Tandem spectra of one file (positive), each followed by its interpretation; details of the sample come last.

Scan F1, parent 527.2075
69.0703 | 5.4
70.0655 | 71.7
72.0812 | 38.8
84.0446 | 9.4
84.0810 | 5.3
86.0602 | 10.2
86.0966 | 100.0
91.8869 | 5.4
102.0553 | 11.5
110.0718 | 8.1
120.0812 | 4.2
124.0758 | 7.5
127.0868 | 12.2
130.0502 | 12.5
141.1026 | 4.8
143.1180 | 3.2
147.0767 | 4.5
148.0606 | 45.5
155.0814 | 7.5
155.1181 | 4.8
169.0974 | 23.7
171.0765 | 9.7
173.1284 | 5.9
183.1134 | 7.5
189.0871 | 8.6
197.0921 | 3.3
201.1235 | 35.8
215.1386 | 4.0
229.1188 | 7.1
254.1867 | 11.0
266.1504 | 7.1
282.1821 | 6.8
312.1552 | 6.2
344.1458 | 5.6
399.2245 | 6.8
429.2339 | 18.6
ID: By mass alone: 171.0765 C7H11N2O3+, 169.0974 C8H13N2O2+, 148.0606 C5H10NO4+, 130.0502 C5H8NO3+, 127.0868 C6H11N2O+, 124.0758 C7H10NO+, 102.0553 C4H8NO2+, 86.0966 C5H12N+, 86.0602 C4H8NO+, 84.0810 C5H10N+, 84.0446 C4H6NO+, 72.0812 C4H10N+, 70.0655 C4H8N+, 69.0703 C5H9+. No confident formula. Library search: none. Observed at 4.2 min.

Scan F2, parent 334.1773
70.0655 | 79.3 <C4H8N+>
72.0812 | 5.6 <C4H10N+>
84.0446 | 4.1 <C4H6NO+>
84.0807 | 5.2 <C5H10N+>
86.0966 | 19.1 <C5H12N+>
91.8895 | 2.7
110.0714 | 2.3
116.0707 | 100.0 <C5H10NO2+>
120.0809 | 59.6 <C8H10N+>
127.0867 | 6.9 <C6H11N2O+>
129.1026 | 3.0
136.0762 | 2.2
141.1022 | 22.3 <C7H13N2O+>
157.1337 | 2.3
166.0858 | 3.0
169.0973 | 11.1 <C8H13N2O2+>
175.0885 | 7.8
187.1081 | 11.5 <C8H15N2O3+>
191.1181 | 36.7 <C11H15N2O+>
217.1344 | 3.5
219.1124 | 7.9 <C12H15N2O2+>
221.0924 | 11.7 <C11H13N2O3+>
263.1393 | 23.0 <C14H19N2O3+ (C3H5NO lost)>
334.1769 | 6.8 <C17H24N3O4+ precursor>
ID: [M+H]+ of C17H23N3O4; a weak lead is Ala-Phe-Pro, CC(N)C(=O)NC(Cc1ccccc1)C(=O)N1CCCC1C(=O)O or something close to it. Observed at 3.9 min.
Ranked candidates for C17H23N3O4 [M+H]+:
- Ala-Phe-Pro, CC(N)C(=O)NC(Cc1ccccc1)C(=O)N1CCCC1C(=O)O: 26%
- Ala-Pro-Phe, CC(N)C(=O)N1CCCC1C(=O)NC(Cc1ccccc1)C(=O)O: 22%
- other: 52%

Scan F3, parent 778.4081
70.0655 | 100.0 <C4H8N+>
86.0602 | 8.1 <C4H8NO+>
86.0966 | 10.6 <C5H12N+>
98.0966 | 2.1
114.0550 | 4.0 <C5H8NO2+>
116.0709 | 2.0
127.0867 | 91.1 <C6H11N2O+>
142.0502 | 3.1
143.0816 | 2.9
155.0817 | 54.7 <C7H11N2O2+>
167.0824 | 2.0
171.0764 | 8.2 <C7H11N2O3+>
183.1493 | 15.4 <C10H19N2O+>
187.1079 | 44.1 <C8H15N2O3+>
195.1493 | 9.1 <C11H19N2O+>
211.1078 | 3.6
212.1031 | 6.4 <C9H14N3O3+>
222.1600 | 2.4
223.1447 | 3.0
228.0990 | 2.2
240.1714 | 2.4
244.1295 | 6.3 <C10H18N3O4+>
250.1187 | 2.3
250.1555 | 12.0 <C13H20N3O2+>
268.1301 | 6.8
268.1658 | 2.4
325.1505 | 5.0
325.1877 | 2.4
357.1775 | 11.2
394.2472 | 2.4
454.2303 | 11.3
ID: Likely formula C35H55N9O11 ([M+H]+, ion C35H56N9O11+). Class: Polypeptides. Observed at 4.4 min.
Ranked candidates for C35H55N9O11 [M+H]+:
- CC(C)CC(NC(=O)C1CCCN1C(=O)CN)C(=O)NCC(=O)N1CCCC1C(=O)N1CC(O)CC1C(=O)NCC(=O)N1CCCC1C(=O)NC(C)C(=O)O (in silico): 11%
- other: 89%

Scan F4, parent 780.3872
58.8951 | 6.0
70.0655 | 94.4 <C4H8N+>
86.0599 | 9.9 <C4H8NO+>
91.8891 | 14.0
127.0867 | 100.0 <C6H11N2O+>
155.0816 | 30.7 <C7H11N2O2+>
169.1338 | 16.7 <C9H17N2O+>
171.0766 | 17.7 <C7H11N2O3+>
183.0784 | 6.9
203.1025 | 8.5 <C8H15N2O4+>
211.0644 | 7.9
242.0388 | 7.2
278.2206 | 6.8
464.3634 | 8.6 <C30H46N3O+>
677.7715 | 8.0
ID: Best ion formula, uncertain: C34H54N9O12+. Class: Polypeptides. Observed at 2.7 min.

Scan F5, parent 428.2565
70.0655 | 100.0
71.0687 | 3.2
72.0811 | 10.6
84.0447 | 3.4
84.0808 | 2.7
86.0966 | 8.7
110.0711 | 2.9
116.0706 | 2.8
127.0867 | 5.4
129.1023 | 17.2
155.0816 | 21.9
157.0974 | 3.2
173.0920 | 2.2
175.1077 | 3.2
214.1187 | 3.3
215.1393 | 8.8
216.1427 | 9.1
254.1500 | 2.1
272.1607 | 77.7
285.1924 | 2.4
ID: By mass alone: 155.0816 C7H11N2O2+, 129.1023 C6H13N2O+, 127.0867 C6H11N2O+, 86.0966 C5H12N+, 72.0811 C4H10N+, 70.0655 C4H8N+. No confident formula. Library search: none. Observed at 4.2 min.

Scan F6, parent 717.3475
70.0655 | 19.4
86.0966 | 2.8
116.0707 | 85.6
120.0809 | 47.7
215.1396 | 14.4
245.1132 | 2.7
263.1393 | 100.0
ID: By mass alone: 120.0809 C8H10N+, 116.0707 C5H10NO2+, 70.0655 C4H8N+. No confident formula. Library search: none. Observed at 4.5 min.

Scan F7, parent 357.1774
70.0655 | 45.6 <C4H8N+>
72.0812 | 13.4 <C4H10N+>
84.0446 | 31.6 <C4H6NO+>
84.0811 | 12.4 <C5H10N+>
86.0603 | 4.2 <C4H8NO+>
86.0966 | 46.6 <C5H12N+>
87.0556 | 16.8 <C3H7N2O+>
88.0396 | 5.4 <C3H6NO2+>
91.8887 | 2.8
102.0551 | 7.7 <C4H8NO2+>
110.0716 | 3.1
115.0868 | 4.7 <C5H11N2O+>
116.0348 | 3.1
118.0863 | 6.4 <C5H12NO2+>
127.0864 | 3.7
129.0660 | 15.1 <C5H9N2O2+>
129.1023 | 26.3 <C6H13N2O+>
130.0500 | 8.8 <C5H8NO3+>
133.0609 | 100.0 <C4H9N2O3+>
141.1021 | 3.3
147.0773 | 5.0 <C5H11N2O3+>
148.0607 | 9.4 <C5H10NO4+>
155.0818 | 3.7
171.0762 | 5.0 <C7H11N2O3+>
173.0922 | 3.6
175.1075 | 3.4
183.0761 | 3.9
183.1490 | 3.7
187.1080 | 18.9 <C8H15N2O3+>
197.1289 | 22.3 <C10H17N2O2+>
211.1078 | 3.1
212.1031 | 3.7
226.1190 | 7.5 <C10H16N3O3+>
240.0976 | 5.4 <C10H14N3O4+>
244.1289 | 4.9 <C10H18N3O4+>
357.1778 | 6.3 <C15H25N4O6+ precursor>
ID: Likely formula C15H24N4O6 ([M+H]+, ion C15H25N4O6+). Observed at 3.3 min.

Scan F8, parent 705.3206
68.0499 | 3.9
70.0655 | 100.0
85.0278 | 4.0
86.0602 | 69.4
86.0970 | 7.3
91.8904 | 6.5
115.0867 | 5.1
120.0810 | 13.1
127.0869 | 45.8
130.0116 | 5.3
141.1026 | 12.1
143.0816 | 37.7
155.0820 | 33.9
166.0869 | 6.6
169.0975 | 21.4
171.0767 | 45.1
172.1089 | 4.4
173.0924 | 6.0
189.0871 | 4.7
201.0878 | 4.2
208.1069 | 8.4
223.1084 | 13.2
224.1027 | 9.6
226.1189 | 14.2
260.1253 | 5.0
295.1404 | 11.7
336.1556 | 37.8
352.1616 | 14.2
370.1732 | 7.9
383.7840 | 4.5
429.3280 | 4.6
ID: By mass alone: 173.0924 C7H13N2O3+, 171.0767 C7H11N2O3+, 169.0975 C8H13N2O2+, 166.0869 C9H12NO2+, 155.0820 C7H11N2O2+, 143.0816 C6H11N2O2+, 141.1026 C7H13N2O+, 127.0869 C6H11N2O+, 120.0810 C8H10N+, 115.0867 C5H11N2O+, 86.0970 C5H12N+, 86.0602 C4H8NO+, 70.0655 C4H8N+. Tentative formulas, best first: C30H49N4O15+, score 0.12. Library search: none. Observed at 4.1 min.

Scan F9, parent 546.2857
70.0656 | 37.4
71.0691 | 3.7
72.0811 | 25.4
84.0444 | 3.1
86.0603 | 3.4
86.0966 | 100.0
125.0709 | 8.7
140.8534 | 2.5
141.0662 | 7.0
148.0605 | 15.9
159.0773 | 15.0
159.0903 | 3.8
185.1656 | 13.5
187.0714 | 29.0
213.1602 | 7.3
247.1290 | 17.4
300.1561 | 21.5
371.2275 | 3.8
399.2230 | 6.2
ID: By mass alone: 141.0662 C6H9N2O2+, 125.0709 C6H9N2O+, 86.0966 C5H12N+, 72.0811 C4H10N+, 70.0656 C4H8N+. Tentative formulas, best first: C25H44N3O8S+, score 0.10. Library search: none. Observed at 3.2 min.

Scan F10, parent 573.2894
68.0500 | 9.9 <C4H6N+>
70.0655 | 37.0 <C4H8N+>
72.0812 | 10.9 <C4H10N+>
84.0446 | 3.4
84.0811 | 2.8
86.0602 | 100.0 <C4H8NO+>
86.0965 | 19.1 <C5H12N+>
88.0395 | 2.3
91.8904 | 3.4
110.0713 | 2.3
112.0870 | 4.2 <C5H10N3+>
127.0506 | 3.1
127.0870 | 6.2 <C6H11N2O+>
129.1023 | 15.8 <C6H13N2O+>
132.1021 | 14.5 <C6H14NO2+>
143.0815 | 46.5 <C6H11N2O2+>
155.0817 | 6.4 <C7H11N2O2+>
169.1084 | 7.7 <C7H13N4O+>
171.0765 | 56.0 <C7H11N2O3+>
173.0555 | 3.8
187.1088 | 3.1
197.1031 | 3.4
201.1234 | 8.0 <C9H17N2O3+>
211.1078 | 2.4
214.1184 | 9.9 <C9H16N3O3+>
215.1393 | 3.4
229.1188 | 2.3
231.0979 | 2.9
232.1011 | 2.8
247.1293 | 10.6 <C10H19N2O5+>
286.1034 | 47.9 <C11H16N3O6+>
304.1137 | 6.1
304.1488 | 4.0
399.1907 | 3.1
403.1829 | 3.1
417.1983 | 75.0 <C17H29N4O8+>
ID: Likely formula C24H40N6O10 ([M+H]+, ion C24H41N6O10+). Observed at 4.1 min.

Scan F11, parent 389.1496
56.0501 | 9.0 <C3H6N+>
59.8978 | 3.0
63.9829 | 3.8
70.0656 | 38.6 <C4H8N+>
72.0812 | 12.3 <C4H10N+>
77.8761 | 4.3
84.0446 | 45.2 <C4H6NO+>
84.0808 | 4.6 <C5H10N+>
86.0967 | 41.9 <C5H12N+>
91.8881 | 5.2
102.0552 | 3.8
104.0531 | 16.2 <C4H10NS+>
113.0719 | 3.7
120.0810 | 6.1 <C8H10N+>
129.0658 | 39.4 <C5H9N2O2+>
129.1025 | 5.9 <C6H13N2O+>
132.9007 | 4.4
133.0320 | 10.0 <C5H9O2S+>
136.0760 | 9.6 <C8H10NO+>
143.1178 | 3.9
147.0766 | 100.0 <C5H11N2O3+>
150.0585 | 34.3 <C5H12NO2S+>
167.0816 | 63.0 <C8H11N2O2+>
195.0766 | 10.5 <C9H11N2O3+>
212.1037 | 10.5 <C9H14N3O3+>
215.0864 | 4.9
219.1331 | 4.0
226.9754 | 5.0
240.0983 | 25.7 <C10H14N3O4+>
243.0798 | 8.4 <C10H15N2O3S+>
258.0632 | 4.2
261.0912 | 5.2 <C10H17N2O4S+>
286.1215 | 6.2 <C12H20N3O3S+>
314.1189 | 7.3
336.8263 | 4.1
ID: Likely formula C15H24N4O6S ([M+H]+, ion C15H25N4O6S+). Observed at 3.2 min.
Ranked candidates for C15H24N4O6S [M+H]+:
- CSCCC(NC(=O)C(CCC(N)=O)NC(=O)C1CCC(=O)N1)C(=O)O (in silico): 21%
- other: 79%

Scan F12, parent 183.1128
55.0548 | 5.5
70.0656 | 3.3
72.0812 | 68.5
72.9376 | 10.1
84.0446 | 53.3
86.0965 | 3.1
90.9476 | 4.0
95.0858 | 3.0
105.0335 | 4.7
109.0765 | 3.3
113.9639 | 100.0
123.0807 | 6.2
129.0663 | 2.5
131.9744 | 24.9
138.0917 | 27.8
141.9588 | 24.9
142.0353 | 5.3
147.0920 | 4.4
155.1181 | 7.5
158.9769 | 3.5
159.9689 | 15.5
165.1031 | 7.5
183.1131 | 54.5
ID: Ion formula C9H15N2O2+; adduct and structure open. Possibly formed in the source. Observed at 3.1 min.

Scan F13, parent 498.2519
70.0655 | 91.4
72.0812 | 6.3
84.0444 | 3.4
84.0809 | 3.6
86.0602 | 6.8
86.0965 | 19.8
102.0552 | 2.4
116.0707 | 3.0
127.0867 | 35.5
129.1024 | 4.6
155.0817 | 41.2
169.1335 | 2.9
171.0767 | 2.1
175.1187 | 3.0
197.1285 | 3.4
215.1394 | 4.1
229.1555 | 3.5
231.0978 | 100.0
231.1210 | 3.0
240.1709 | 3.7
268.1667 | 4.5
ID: By mass alone: 155.0817 C7H11N2O2+, 127.0867 C6H11N2O+, 86.0965 C5H12N+, 86.0602 C4H8NO+, 72.0812 C4H10N+, 70.0655 C4H8N+. No confident formula. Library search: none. Observed at 4.0 min.

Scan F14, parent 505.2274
70.0655 | 18.2 <C4H8N+>
72.0810 | 2.2
84.0448 | 2.4
86.0966 | 4.7 <C5H12N+>
114.0550 | 3.2
116.0707 | 93.8 <C5H10NO2+>
136.0758 | 71.6 <C8H10NO+>
147.0443 | 3.4
262.1075 | 8.7 <C14H16NO4+>
279.1342 | 100.0 <C14H19N2O4+>
ID: Likely formula C24H32N4O8 ([M+H]+, ion C24H33N4O8+). Observed at 2.0 min.

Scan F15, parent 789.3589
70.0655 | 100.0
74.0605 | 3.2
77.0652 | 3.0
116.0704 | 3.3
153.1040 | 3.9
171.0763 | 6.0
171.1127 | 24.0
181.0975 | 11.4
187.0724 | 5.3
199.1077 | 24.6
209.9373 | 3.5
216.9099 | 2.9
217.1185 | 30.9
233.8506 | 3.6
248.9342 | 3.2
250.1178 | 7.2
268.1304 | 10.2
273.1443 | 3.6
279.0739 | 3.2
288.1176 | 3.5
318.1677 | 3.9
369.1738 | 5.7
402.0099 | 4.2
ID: By mass alone: 171.0763 C7H11N2O3+, 70.0655 C4H8N+. No confident formula. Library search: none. Observed at 1.7 min.

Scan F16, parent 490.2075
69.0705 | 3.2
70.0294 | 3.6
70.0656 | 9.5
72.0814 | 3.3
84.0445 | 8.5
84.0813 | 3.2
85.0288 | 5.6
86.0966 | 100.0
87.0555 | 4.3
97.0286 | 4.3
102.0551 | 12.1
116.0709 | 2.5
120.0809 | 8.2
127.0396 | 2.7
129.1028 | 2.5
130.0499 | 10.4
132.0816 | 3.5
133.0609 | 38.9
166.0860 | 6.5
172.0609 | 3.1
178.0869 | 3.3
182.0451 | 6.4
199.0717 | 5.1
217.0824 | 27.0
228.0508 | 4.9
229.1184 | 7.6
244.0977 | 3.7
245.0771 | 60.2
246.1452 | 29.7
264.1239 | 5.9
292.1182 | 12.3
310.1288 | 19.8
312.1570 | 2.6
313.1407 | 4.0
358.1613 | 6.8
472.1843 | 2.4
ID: Likely magnesium adduct ion: MgC18H34N4O10+. Observed at 1.8 min.

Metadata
Source: Bacteroides thetaiotaomicron
Mass spectrometer: Q Exactive
Preparation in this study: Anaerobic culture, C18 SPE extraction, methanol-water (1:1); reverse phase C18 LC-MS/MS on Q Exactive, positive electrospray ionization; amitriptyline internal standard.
Extract: C18 SPE, methanol-water (1:1)
Method: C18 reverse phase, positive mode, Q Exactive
Treatment: Mayonnaise extract
Medium: PSB
Strain: VPI-5482
Time: 72 h
Study: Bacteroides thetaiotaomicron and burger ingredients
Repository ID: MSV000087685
